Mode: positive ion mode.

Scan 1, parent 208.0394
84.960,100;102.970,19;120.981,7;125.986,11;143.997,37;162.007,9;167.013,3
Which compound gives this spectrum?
Reads as calcium adduct ion (CaC7H10N3O2+). (p = 0.80). RT = 28.2 min

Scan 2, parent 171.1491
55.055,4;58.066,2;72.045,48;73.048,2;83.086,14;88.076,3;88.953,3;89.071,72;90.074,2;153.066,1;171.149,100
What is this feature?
Ion C9H19N2O+, likely [M+H]+ of C9H18N2O; structure open. (p = 0.90). RT = 28.2 min.
Ranked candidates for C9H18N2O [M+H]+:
3-Cyclohexyl-1,1-dimethylurea, CN(C)C(=O)NC1CCCCC1, p=14%
other, p=86%
Peaks:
171.149 = C9H19N2O+ (precursor)
89.071 = C3H9N2O+ (C6H10 lost)
88.076 = C4H10NO+ (C5H9N lost)
83.086 = C6H11+ (C3H8N2O lost)
72.045 = C3H6NO+ (C6H13N lost)
55.055 = C4H7+

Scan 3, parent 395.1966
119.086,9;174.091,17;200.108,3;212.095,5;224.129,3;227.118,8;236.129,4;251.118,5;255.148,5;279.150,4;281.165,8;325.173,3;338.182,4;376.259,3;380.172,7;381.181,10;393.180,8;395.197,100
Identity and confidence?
Ion C23H27N2O4+, likely [M+H]+ of C23H26N2O4; structure open. (p = 0.83). RT = 28.3 min.
Peaks:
395.197 = C23H27N2O4+ (precursor)
381.181 = C22H25N2O4+ (CH2 lost)
380.172 = C22H24N2O4+•
281.165 = C18H21N2O+
279.150 = C18H19N2O+
255.148 = C16H19N2O+
251.118 = C16H15N2O+
236.129 = C13H18NO3+
227.118 = C14H15N2O+
224.129 = C12H18NO3+
212.095 = C13H12N2O+•
174.091 = C11H12NO+
119.086 = C9H11+

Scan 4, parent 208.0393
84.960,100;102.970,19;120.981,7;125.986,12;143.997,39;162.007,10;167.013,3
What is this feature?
Reads as calcium adduct ion (CaC7H10N3O2+). (p = 0.80). RT = 28.2 min

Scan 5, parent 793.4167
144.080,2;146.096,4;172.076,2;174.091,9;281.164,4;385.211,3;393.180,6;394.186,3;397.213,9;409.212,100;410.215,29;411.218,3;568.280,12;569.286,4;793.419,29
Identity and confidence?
Ion C46H57N4O8+, likely [M+H]+ of C46H56N4O8; structure open. (p = 0.88). RT = 28.1 min.
Peaks:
793.419 = C46H57N4O8+ (precursor)
568.280 = C34H38N3O5+
409.212 = C24H29N2O4+
397.213 = C23H29N2O4+
393.180 = C23H25N2O4+
281.164 = C18H21N2O+
174.091 = C11H12NO+
146.096 = C10H12N+

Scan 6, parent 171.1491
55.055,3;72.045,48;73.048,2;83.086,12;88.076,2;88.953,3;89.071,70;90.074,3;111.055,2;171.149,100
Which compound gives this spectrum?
Ion C9H19N2O+, likely [M+H]+ of C9H18N2O; structure open. (p = 0.89). RT = 28.1 min.
Ranked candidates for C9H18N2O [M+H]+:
3-Cyclohexyl-1,1-dimethylurea, CN(C)C(=O)NC1CCCCC1, p=14%
other, p=86%
Peaks:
171.149 = C9H19N2O+ (precursor)
89.071 = C3H9N2O+ (C6H10 lost)
83.086 = C6H11+ (C3H8N2O lost)
72.045 = C3H6NO+ (C6H13N lost)
55.055 = C4H7+

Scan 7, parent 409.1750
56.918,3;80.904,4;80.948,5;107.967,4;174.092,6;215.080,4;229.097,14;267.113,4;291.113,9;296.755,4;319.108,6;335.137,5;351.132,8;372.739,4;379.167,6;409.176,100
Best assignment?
Tentative composition C21H26N2NaO5+. This ion alone may not settle the call. (p = 0.63). RT = 28.1 min.
Peaks:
409.176 = C21H26N2NaO5+ (precursor)
291.113 = C18H15N2O2+
267.113 = C16H15N2O2+
229.097 = C13H13N2O2+
215.080 = C10H12N2NaO2+
174.092 = C11H12NO+

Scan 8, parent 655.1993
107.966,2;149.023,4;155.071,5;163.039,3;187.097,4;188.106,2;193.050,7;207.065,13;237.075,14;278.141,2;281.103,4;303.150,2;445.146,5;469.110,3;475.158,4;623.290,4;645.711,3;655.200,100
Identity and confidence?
Tentative composition C31H36NaO14+. (p = 0.55). RT = 28.1 min.
Peaks:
655.200 = C31H36NaO14+ (precursor)
445.146 = C21H26NaO9+
281.103 = C14H17O6+
237.075 = C12H13O5+
207.065 = C11H11O4+
193.050 = C10H9O4+
187.097 = C9H15O4+
163.039 = C9H7O3+
155.071 = C8H11O3+
149.023 = C8H5O3+

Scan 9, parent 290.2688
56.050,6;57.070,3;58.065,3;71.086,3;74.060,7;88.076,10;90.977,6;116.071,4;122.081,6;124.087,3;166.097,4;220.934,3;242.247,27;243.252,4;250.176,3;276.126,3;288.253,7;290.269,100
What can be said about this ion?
Tentative composition C16H36NO3+. (p = 0.88). RT = 28.1 min.
Peaks:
290.269 = C16H36NO3+ (precursor)
242.247 = C15H32NO+ (CH4O2 lost)
122.081 = C4H12NO3+
116.071 = C5H10NO2+
88.076 = C4H10NO+
74.060 = C3H8NO+
71.086 = C5H11+
58.065 = C3H8N+
57.070 = C4H9+
56.050 = C3H6N+

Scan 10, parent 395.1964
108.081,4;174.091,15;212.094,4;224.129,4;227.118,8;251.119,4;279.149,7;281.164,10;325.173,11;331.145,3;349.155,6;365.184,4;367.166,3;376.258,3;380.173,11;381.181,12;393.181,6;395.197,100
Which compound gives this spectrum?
Ion C23H27N2O4+, likely [M+H]+ of C23H26N2O4; structure open. (p = 0.83). RT = 28.1 min.
Peaks:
395.197 = C23H27N2O4+ (precursor)
381.181 = C22H25N2O4+ (CH2 lost)
380.173 = C22H24N2O4+•
367.166 = C21H23N2O4+ (C2H4 lost)
365.184 = C22H25N2O3+ (CH2O lost)
349.155 = C21H21N2O3+ (C2H6O lost)
331.145 = C21H19N2O2+ (C2H8O2 lost)
281.164 = C18H21N2O+
279.149 = C18H19N2O+
251.119 = C16H15N2O+
227.118 = C14H15N2O+
224.129 = C12H18NO3+
212.094 = C13H12N2O+•
174.091 = C11H12NO+
108.081 = C7H10N+

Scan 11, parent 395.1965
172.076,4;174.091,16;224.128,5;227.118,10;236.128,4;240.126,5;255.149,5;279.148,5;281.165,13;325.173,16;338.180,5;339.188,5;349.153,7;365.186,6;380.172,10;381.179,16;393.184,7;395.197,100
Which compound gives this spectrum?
Ion C23H27N2O4+, likely [M+H]+ of C23H26N2O4; structure open. (p = 0.83). RT = 28.2 min.
Peaks:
395.197 = C23H27N2O4+ (precursor)
381.179 = C22H25N2O4+ (CH2 lost)
380.172 = C22H24N2O4+•
365.186 = C22H25N2O3+ (CH2O lost)
349.153 = C21H21N2O3+ (C2H6O lost)
281.165 = C18H21N2O+
279.148 = C18H19N2O+
255.149 = C16H19N2O+
240.126 = C15H16N2O+•
236.128 = C13H18NO3+
227.118 = C14H15N2O+
224.128 = C12H18NO3+
174.091 = C11H12NO+
172.076 = C11H10NO+

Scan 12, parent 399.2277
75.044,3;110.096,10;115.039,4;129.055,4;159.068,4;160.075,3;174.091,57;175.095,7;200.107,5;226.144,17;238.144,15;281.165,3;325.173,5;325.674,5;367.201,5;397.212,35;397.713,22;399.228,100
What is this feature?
[M+H]+ of C23H30N2O4; best candidate, uncertain: Mitragynine, CCC1CN2CCc3c([nH]c4cccc(OC)c34)C2CC1C(=COC)C(=O)OC. Class: Corynanthean-type alkaloids. (p = 0.51). RT = 28.2 min.
Ranked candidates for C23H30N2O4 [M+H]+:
Mitragynine, CCC1CN2CCc3c([nH]c4cccc(OC)c34)C2CC1C(=COC)C(=O)OC, p=51%
other, p=49%
Peaks:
399.228 = C23H31N2O4+ (precursor)
367.201 = C22H27N2O3+ (CH4O lost)
281.165 = C18H21N2O+
238.144 = C13H20NO3+
226.144 = C12H20NO3+
200.107 = C13H14NO+
174.091 = C11H12NO+
160.075 = C10H10NO+
129.055 = C6H9O3+
115.039 = C5H7O3+
110.096 = C7H12N+
75.044 = C3H7O2+

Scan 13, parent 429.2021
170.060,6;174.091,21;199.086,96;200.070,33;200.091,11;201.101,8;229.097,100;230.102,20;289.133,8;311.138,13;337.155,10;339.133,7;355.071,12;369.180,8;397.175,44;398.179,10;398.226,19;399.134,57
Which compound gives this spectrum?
Precursor loses CH4O to 397.175. No confident formula. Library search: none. RT = 28.1 min

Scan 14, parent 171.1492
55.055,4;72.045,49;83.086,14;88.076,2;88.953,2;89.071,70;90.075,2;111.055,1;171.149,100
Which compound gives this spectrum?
Ion C9H19N2O+, likely [M+H]+ of C9H18N2O; structure open. (p = 0.90). RT = 28.2 min.
Ranked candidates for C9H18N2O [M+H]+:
3-Cyclohexyl-1,1-dimethylurea, CN(C)C(=O)NC1CCCCC1, p=14%
other, p=86%
Peaks:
171.149 = C9H19N2O+ (precursor)
89.071 = C3H9N2O+ (C6H10 lost)
83.086 = C6H11+ (C3H8N2O lost)
72.045 = C3H6NO+ (C6H13N lost)
55.055 = C4H7+

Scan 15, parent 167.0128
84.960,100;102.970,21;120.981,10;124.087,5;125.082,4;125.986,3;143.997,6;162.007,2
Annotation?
Reads as inorganic or metal-containing ion. (p = 0.80). RT = 28.2 min

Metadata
Organism or sample type: Mitragyna speciosa
Instrument: Q Exactive Plus
This injection: strain: red vein; method: positive mode, Q Exactive Plus; material: leaf
Dataset: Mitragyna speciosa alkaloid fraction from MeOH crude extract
Keywords: Natural Product
